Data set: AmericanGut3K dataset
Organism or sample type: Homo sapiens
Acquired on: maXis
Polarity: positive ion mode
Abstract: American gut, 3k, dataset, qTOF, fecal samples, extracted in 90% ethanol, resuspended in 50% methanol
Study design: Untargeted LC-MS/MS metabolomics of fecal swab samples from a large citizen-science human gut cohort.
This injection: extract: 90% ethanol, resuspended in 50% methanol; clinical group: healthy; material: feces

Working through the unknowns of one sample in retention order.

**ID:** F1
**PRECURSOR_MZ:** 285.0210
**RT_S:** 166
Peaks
285.024[39]
279.927[5]
260.054[4]
207.003[4]
158.007[9]
157.007[5] C5H5N2O2S+
156.011[100] C6H6NO2S+
151.148[4]
130.015[7]
108.043[27] C6H6NO+
92.048[11]
79.020[5] C2H7OS+
Interpretation: [M+H]+ of C10H9ClN4O2S; probably Sulfachloropyridazine, Nc1ccc(S(=O)(=O)Nc2ccc(Cl)nn2)cc1 or a near isomer. Likely class: Benzene and substituted derivatives. This scan alone may not settle the call. (p = 0.82).
Structure candidates for C10H9ClN4O2S [M+H]+, most likely first: Sulfaclozine, Nc1ccc(S(=O)(=O)Nc2cncc(Cl)n2)cc1 0.30; Sulfachloropyridazine, Nc1ccc(S(=O)(=O)Nc2ccc(Cl)nn2)cc1 0.23; sulfachlorpyrazine, Nc1ccc(S(=O)(=O)Nc2cnc(Cl)cn2)cc1 0.03; none of these 0.44

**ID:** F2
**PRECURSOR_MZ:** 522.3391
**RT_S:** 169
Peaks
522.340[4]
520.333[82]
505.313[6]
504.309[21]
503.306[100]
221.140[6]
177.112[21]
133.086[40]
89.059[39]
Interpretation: By mass alone: 133.086 C6H13O3+, 89.059 C4H9O2+. Formula: undetermined. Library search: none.

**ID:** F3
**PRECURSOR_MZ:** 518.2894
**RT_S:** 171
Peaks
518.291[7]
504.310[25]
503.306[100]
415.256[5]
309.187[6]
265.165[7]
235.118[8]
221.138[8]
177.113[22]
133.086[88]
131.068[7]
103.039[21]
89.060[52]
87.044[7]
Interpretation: By mass alone: 133.086 C6H13O3+, 103.039 C4H7O3+, 89.060 C4H9O2+, 87.044 C4H7O2+. Formula: undetermined. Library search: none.

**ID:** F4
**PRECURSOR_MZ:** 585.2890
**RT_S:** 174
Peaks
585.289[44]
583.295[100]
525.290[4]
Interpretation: Ion formula probably C24H50KO13+. This scan alone may not settle the call. Much of the strong signal is not assigned to this ion.

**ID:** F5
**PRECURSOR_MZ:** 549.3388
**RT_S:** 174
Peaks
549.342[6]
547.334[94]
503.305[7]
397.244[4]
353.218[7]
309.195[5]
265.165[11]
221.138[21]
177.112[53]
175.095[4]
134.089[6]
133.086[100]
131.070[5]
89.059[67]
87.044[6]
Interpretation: By mass alone: 89.059 C4H9O2+, 87.044 C4H7O2+. Formula: undetermined. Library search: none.

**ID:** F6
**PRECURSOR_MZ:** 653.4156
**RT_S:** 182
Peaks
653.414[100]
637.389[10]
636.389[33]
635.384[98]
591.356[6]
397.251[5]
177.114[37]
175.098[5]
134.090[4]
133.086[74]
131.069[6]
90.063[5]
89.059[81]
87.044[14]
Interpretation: By mass alone: 133.086 C6H13O3+, 89.059 C4H9O2+, 87.044 C4H7O2+. Formula: undetermined. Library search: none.

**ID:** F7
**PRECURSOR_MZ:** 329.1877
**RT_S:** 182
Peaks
303.139[5]
265.160[8]
261.127[11]
252.992[6]
239.159[11]
221.141[20]
210.116[6]
199.096[6]
193.064[5]
191.074[10]
188.104[24]
178.115[5]
177.111[15]
175.095[7]
173.072[8]
171.012[5]
169.007[5]
166.092[50]
148.084[5]
144.077[100]
140.860[5]
135.083[5]
133.086[40]
131.066[5]
107.069[5] C4H11O3+
91.060[6]
90.063[6]
89.060[79]
Interpretation: Ion formula probably C19H25N2O3+. This scan alone may not settle the call. (p = 0.76)

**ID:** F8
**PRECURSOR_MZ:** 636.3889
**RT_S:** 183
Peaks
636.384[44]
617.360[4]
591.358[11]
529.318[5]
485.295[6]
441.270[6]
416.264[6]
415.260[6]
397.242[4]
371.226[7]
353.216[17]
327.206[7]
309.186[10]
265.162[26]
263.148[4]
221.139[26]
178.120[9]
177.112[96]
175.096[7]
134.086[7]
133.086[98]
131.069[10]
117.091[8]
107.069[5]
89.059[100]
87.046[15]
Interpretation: By mass alone: 117.091 C6H13O2+, 89.059 C4H9O2+. Formula: undetermined. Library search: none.

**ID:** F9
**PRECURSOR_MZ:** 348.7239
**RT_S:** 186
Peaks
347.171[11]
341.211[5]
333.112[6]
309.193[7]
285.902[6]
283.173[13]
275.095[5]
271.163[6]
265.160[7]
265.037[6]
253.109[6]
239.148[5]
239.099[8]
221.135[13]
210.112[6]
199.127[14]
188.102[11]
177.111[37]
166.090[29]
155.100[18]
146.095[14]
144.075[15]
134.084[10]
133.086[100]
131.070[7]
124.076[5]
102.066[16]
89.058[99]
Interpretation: By mass alone: 133.086 C6H13O3+, 131.070 C6H11O3+, 124.076 C7H10NO+. Formula: undetermined. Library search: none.

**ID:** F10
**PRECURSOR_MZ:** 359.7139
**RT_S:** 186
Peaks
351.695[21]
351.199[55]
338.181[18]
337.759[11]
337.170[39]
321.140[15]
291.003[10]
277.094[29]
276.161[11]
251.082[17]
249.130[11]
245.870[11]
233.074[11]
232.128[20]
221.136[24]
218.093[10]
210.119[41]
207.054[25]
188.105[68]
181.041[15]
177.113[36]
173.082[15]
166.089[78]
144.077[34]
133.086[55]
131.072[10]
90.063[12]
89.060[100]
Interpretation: By mass alone: 133.086 C6H13O3+, 89.060 C4H9O2+. Formula: undetermined. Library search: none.

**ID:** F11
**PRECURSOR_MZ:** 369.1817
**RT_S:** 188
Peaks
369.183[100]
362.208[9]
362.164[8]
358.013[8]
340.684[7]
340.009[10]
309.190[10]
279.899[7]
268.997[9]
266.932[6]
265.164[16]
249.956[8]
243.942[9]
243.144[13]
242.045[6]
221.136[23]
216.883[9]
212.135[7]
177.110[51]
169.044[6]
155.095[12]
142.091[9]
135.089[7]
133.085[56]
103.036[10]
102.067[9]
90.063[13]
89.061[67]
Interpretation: The ion is C21H25N2O4+. This scan alone may not settle the call.

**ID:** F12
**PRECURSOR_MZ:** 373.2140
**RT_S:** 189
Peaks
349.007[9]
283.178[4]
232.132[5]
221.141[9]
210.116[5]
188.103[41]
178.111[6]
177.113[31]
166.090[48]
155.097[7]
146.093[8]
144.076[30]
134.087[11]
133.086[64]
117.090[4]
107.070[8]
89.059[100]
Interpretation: Reads as magnesium adduct ion (MgC11H33N4O8+). (p = 0.58)

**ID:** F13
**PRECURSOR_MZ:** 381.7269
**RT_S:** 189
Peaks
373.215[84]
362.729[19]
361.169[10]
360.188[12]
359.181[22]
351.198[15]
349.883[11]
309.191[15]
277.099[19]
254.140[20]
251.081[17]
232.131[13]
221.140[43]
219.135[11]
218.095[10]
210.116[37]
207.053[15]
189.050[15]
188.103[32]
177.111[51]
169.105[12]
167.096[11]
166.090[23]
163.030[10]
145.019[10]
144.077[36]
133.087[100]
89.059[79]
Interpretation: By mass alone: 133.087 C6H13O3+, 89.059 C4H9O2+. Formula: undetermined. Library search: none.

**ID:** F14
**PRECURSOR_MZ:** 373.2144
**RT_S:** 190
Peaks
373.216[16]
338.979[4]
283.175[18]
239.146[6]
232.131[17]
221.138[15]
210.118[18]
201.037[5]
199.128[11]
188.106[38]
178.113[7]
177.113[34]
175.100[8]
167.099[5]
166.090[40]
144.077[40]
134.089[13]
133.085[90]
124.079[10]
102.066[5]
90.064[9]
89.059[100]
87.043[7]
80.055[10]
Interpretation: Reads as magnesium adduct ion (MgC11H33N4O8+). (p = 0.58)

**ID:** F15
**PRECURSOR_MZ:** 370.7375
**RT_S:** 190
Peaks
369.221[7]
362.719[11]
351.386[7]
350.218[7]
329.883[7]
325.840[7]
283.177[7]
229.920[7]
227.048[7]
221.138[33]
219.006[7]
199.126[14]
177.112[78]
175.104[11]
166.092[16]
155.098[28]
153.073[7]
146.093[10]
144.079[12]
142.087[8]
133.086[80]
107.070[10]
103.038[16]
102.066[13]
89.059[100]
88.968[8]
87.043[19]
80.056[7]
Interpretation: By mass alone: 142.087 C7H12NO2+, 107.070 C4H11O3+, 103.038 C4H7O3+, 102.066 C3H8N3O+, 89.059 C4H9O2+. Formula: undetermined. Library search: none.

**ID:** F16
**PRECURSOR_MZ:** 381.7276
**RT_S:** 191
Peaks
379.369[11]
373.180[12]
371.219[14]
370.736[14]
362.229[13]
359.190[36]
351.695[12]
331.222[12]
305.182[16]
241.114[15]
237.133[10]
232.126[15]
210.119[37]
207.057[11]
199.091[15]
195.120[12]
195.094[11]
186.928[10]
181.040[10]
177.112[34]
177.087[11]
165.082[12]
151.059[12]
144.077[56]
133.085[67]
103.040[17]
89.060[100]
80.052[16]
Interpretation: By mass alone: 103.040 C4H7O3+, 89.060 C4H9O2+. Formula: undetermined. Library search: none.

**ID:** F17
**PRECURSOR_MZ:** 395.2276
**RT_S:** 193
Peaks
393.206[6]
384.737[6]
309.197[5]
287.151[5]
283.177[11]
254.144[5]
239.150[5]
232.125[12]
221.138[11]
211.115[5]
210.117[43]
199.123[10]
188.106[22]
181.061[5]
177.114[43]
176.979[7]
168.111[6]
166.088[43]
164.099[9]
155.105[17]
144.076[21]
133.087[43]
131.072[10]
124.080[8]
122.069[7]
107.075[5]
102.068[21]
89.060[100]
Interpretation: By mass alone: 144.076 C5H10N3O2+, 89.060 C4H9O2+. Formula: undetermined. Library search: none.

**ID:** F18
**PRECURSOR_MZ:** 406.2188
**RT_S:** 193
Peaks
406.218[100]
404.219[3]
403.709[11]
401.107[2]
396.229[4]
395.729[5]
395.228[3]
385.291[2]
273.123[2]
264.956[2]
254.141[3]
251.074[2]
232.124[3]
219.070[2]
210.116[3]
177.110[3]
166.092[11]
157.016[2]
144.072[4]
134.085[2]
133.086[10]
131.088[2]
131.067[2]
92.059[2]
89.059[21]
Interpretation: Reads as magnesium adduct ion (MgC16H35N4O4Cl+). (p = 0.51)

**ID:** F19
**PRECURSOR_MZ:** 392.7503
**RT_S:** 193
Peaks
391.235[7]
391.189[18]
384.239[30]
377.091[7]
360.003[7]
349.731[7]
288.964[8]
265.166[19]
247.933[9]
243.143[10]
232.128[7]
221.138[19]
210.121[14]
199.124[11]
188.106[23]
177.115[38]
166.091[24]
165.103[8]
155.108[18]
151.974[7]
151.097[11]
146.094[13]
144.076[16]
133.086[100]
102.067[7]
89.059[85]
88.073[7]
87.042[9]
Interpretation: By mass alone: 133.086 C6H13O3+, 89.059 C4H9O2+. Formula: undetermined. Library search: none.
